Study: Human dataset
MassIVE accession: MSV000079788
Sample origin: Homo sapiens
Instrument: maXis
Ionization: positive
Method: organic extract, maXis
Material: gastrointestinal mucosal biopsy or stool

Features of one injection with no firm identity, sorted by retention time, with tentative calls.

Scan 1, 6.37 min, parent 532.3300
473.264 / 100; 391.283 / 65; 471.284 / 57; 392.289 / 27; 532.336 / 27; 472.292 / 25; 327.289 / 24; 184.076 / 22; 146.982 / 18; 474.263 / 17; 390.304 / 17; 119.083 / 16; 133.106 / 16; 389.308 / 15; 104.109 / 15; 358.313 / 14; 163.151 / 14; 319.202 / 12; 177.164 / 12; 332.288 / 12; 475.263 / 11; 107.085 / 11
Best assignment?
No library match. No confident formula.

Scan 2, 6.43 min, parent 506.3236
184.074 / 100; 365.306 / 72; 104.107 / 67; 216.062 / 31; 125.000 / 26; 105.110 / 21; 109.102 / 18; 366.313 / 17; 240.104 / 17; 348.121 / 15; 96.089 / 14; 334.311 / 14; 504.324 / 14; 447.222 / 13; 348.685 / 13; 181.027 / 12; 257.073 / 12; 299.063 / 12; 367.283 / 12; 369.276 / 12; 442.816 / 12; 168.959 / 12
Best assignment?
Tentative composition C25H49NO7P+. Likely class: Glycerophospholipids.
Peak formulas, by exact mass: 104.107 C5H14NO+; 125.000 C2H6O4P+; 216.062 C5H15NO6P+; 334.311 C22H40NO+ loss of C3H9O6P; 365.306 C23H41O3+ loss of C2H8NO4P; 366.313 C19H45NO3P+ loss of C6H4O4; 367.283 C22H39O4+ loss of C3H10NO3P; 369.276 C18H42O5P+ loss of C7H7NO2

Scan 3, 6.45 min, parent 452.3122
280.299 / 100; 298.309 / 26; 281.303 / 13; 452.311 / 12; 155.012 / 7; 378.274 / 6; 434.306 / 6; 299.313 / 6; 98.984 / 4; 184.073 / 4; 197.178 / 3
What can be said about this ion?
Probably LPE O-17:1, C22H46NO6P, as [M+H]+.
Peak formulas, by exact mass: 280.299 C19H38N+ loss of C3H9O6P; 298.309 C19H40NO+ loss of C3H7O5P; 378.274 C19H41NO4P+ loss of C3H6O2; 452.311 C22H47NO6P+ precursor

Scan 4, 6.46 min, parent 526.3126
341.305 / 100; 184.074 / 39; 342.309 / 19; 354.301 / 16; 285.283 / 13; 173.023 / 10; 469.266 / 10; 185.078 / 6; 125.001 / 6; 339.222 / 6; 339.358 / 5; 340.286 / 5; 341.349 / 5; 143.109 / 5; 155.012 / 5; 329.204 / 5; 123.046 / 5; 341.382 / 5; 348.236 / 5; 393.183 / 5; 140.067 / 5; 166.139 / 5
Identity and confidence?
A weak lead: LPS 18:0, C24H48NO9P, [M+H]+.
Peak formulas, by exact mass: 340.286 C20H38NO3+ loss of C4H11O6P; 341.305 C21H41O3+ loss of C3H8NO6P; 348.236 C17H34NO6+ loss of C7H15O3P; 354.301 C21H40NO3+ loss of C3H9O6P

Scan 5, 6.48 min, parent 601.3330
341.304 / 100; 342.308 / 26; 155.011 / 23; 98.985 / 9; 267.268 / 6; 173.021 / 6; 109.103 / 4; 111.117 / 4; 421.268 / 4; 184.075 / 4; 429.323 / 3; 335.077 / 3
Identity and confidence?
A weak lead: LPI 18:0, C27H53O12P, [M+H]+.
Peak formulas, by exact mass: 98.985 H4O4P+; 173.021 C3H10O6P+; 267.268 C18H35O+; 341.304 C21H41O3+

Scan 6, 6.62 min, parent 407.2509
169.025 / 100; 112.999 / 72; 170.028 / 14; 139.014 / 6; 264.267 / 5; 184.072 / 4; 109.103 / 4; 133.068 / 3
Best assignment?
C20H40O6P+; most likely C20H39O6P as [M+H]+. No structure assigned.
Peak formulas, by exact mass: 112.999 CH6O4P+; 139.014 C3H8O4P+; 169.025 C4H10O5P+
Chance of each structure: 0.16 CCCCCCCCCCCCCCCC(=O)OCC1COP(=O)(OC)O1 as [M+H]+ (in silico); 0.09 CCCCCCCCCCCCCCCC(=O)OCC(O)COP(=O)(O)OC as [M+H-H2O]+; 0.75 none of these

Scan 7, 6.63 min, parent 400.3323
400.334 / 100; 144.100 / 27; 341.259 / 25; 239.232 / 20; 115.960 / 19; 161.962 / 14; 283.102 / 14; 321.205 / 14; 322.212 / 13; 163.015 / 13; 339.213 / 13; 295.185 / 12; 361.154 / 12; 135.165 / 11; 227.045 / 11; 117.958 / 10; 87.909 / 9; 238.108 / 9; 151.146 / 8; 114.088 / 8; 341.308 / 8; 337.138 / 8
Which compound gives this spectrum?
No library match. No confident formula. Precursor loses C3H9N to 341.259.

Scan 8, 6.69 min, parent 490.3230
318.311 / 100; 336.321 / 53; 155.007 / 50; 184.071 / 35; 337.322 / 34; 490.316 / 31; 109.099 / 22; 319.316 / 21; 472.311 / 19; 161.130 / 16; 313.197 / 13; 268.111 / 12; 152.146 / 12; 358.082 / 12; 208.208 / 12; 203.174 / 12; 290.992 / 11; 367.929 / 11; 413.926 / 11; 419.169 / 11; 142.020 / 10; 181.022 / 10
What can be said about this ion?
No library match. No confident formula. Precursor loses H2O to 472.311.

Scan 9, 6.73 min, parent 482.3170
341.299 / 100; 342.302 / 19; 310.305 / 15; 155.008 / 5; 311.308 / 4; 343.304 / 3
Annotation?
Tentative composition C23H47NO7P+. What was isolated is the M+2 isotope of that ion.

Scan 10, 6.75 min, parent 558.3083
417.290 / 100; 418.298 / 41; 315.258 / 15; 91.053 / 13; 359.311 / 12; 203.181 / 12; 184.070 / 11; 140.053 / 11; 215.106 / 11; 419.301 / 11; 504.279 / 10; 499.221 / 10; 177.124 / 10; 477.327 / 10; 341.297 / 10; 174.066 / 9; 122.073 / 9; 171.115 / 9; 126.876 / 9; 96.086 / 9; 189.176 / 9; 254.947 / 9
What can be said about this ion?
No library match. No confident formula. Precursor loses 3 H2O to 504.279, C2H8NO4P to 417.290.

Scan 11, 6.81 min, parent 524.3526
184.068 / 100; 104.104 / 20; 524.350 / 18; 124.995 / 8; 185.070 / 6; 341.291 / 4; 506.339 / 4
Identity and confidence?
Tentative composition C27H51NNaO7+. This ion alone may not settle the call. Some main peaks are unassigned, so the spectrum may be mixed.

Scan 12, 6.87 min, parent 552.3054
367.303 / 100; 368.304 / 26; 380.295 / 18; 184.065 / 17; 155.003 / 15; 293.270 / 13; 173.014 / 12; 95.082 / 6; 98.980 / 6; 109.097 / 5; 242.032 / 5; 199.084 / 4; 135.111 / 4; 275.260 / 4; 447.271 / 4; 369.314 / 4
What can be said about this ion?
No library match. Formula candidates: C27H48NNaO7P+ (93% of fragment height).

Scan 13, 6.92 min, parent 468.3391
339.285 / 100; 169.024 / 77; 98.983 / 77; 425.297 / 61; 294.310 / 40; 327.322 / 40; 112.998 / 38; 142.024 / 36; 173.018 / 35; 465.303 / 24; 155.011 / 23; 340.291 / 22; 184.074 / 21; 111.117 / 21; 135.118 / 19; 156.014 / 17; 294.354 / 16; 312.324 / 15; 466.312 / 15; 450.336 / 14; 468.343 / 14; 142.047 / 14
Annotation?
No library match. No confident formula. Precursor loses C2H8NO4P to 327.322. Low-mass fragments fit 111.117 C8H15+.

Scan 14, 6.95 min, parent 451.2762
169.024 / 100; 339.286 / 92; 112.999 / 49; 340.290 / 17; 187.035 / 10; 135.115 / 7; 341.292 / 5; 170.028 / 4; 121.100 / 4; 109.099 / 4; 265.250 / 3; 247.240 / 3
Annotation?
C22H44O7P+; most likely C22H43O7P as [M+H]+. No structure assigned. Likely class: Glycerophospholipids.
Peak formulas, by exact mass: 112.999 CH6O4P+; 121.100 C9H13+; 169.024 C4H10O5P+; 187.035 C4H12O6P+; 339.286 C21H39O3+ loss of CH5O4P
Chance of each structure for C22H43O7P [M+H]+: 0.30 CCCCCCCCC=CCCCCCCCC(=O)OCC(O)COP(=O)(O)OC; 0.08 CCCCCCCCC=CCCCCCCCC(=O)OC(CO)COP(=O)(O)OC; 0.62 none of these

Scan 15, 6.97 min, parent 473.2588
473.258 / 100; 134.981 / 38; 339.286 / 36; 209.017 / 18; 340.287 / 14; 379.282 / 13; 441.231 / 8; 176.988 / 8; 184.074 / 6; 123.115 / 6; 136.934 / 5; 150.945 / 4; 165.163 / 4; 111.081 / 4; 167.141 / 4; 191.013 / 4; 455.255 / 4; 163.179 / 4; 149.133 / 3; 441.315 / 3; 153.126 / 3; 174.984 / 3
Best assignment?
A weak lead: LPA 19:1, C22H43O7P, [M+Na]+. This scan alone may not settle the call.
Peak formulas, by exact mass: 111.081 C7H11O+; 134.981 CH5NaO4P+; 149.133 C11H17+; 153.126 C10H17O+; 165.163 C12H21+; 167.141 C9H20NaO+; 209.017 C4H11NaO6P+; 379.282 C21H40NaO4+ loss of CH3O3P; 455.255 C22H41NaO6P+ loss of H2O; 473.258 C22H43NaO7P+ precursor

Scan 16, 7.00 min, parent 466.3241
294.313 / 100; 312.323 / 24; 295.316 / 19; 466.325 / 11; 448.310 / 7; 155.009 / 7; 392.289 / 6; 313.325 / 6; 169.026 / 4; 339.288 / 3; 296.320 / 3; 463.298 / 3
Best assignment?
Probably LPE O-18:1, C23H48NO6P, as [M+H]+. This scan alone may not settle the call.
Peak formulas, by exact mass: 155.009 C3H8O5P+; 169.026 C4H10O5P+; 294.313 C20H40N+ loss of C3H9O6P; 312.323 C20H42NO+ loss of C3H7O5P; 392.289 C20H43NO4P+ loss of C3H6O2; 466.325 C23H49NO6P+ precursor

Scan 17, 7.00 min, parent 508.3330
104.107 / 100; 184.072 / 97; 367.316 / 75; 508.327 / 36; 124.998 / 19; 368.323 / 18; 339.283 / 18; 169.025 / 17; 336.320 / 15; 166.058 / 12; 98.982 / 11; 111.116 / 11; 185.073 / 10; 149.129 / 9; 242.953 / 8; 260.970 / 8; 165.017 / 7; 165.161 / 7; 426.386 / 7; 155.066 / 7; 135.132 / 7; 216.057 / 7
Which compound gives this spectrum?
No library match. No confident formula. Precursor loses C2H8NO4P to 367.316. Low-mass fragments fit 111.116 C8H15+, 104.107 C5H14NO+.

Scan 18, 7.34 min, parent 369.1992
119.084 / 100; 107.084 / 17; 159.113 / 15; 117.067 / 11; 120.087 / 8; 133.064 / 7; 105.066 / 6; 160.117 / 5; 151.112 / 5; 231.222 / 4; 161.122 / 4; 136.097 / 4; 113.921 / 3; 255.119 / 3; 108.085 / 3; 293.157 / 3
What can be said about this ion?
Tentative composition C22H26FN2O2+. This scan alone may not settle the call. Some main peaks are unassigned, so the spectrum may be mixed.

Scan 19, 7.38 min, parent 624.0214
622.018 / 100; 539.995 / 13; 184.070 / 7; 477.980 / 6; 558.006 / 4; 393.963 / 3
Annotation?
Reads as inorganic or metal-containing ion.

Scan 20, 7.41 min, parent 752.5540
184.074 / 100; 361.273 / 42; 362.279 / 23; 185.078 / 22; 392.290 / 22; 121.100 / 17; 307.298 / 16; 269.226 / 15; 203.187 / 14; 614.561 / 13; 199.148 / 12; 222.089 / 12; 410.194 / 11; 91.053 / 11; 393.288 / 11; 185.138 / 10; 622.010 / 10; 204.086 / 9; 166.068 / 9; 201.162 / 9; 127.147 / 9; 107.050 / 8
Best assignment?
Tentative composition C43H79NO7P+. Likely class: Glycerophospholipids.
Peak formulas, by exact mass: 91.053 C7H7+; 107.050 C7H7O+; 121.100 C9H13+; 127.147 C9H19+; 199.148 C15H19+; 201.162 C15H21+; 269.226 C20H29+; 307.298 C21H39O+; 361.273 C23H37O3+; 362.279 C19H41NO3P+; 392.290 C20H43NO4P+

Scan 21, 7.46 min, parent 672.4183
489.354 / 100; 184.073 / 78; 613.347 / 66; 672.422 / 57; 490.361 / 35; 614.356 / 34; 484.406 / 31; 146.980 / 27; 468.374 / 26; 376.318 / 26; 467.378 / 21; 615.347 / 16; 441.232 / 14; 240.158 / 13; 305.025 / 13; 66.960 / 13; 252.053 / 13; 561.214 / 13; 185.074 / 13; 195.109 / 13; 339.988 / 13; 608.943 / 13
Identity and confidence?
Probably PC 25:1;O, C33H64NO9P, as [M+Na]+.
Peak formulas, by exact mass: 146.980 C2H5NaO4P+; 613.347 C30H55NaO9P+ loss of C3H9N; 672.422 C33H64NNaO9P+ precursor

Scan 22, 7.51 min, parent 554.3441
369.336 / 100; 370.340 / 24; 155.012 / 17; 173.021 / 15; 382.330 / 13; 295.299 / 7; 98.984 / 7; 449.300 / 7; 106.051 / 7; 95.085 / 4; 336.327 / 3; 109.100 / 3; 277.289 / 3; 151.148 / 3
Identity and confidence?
Probably LPS 20:0, C26H52NO9P, as [M+H]+.
Peak formulas, by exact mass: 95.085 C7H11+; 98.984 H4O4P+; 173.021 C3H10O6P+; 295.299 C20H39O+; 369.336 C23H45O3+ loss of C3H8NO6P; 382.330 C23H44NO3+ loss of C3H9O6P; 449.300 C23H46O6P+ loss of C3H7NO3
